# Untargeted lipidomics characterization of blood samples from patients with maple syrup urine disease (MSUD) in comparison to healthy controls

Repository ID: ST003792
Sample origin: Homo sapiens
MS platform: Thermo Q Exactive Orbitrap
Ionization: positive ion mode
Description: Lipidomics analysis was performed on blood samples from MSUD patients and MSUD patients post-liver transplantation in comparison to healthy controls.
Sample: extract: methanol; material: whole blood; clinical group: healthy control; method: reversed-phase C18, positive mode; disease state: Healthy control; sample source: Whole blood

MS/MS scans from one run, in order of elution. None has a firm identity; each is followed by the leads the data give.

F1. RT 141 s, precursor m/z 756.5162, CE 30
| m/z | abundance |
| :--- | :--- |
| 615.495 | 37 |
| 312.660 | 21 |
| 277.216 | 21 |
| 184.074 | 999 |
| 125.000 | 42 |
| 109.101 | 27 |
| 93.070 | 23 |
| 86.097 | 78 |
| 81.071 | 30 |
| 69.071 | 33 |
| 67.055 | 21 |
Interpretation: Tentatively the lipid PS O-35:4 (C41H74NO9P, [M+H]+). This scan alone may not settle the call.

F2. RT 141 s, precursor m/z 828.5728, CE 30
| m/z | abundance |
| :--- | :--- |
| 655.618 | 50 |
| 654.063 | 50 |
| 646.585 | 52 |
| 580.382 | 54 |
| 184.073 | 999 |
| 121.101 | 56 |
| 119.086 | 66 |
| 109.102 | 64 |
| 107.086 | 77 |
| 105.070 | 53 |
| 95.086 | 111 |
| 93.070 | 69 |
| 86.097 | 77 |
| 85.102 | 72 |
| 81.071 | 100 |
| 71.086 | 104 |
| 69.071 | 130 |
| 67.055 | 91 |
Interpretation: By mass alone: 95.086 C7H11+, 81.071 C6H9+, 71.086 C5H11+, 69.071 C5H9+, 67.055 C5H7+. No confident formula. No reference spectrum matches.

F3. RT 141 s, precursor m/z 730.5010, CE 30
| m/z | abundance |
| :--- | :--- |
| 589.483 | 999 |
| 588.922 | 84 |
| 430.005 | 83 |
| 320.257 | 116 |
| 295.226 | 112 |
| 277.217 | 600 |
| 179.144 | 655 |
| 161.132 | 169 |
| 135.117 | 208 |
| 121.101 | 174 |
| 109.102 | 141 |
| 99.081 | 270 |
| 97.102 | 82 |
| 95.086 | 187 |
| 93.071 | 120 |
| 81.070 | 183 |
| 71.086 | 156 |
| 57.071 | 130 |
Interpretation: Ion formula C39H73NO9P+; adduct and structure open. Likely class: Glycerophospholipids.
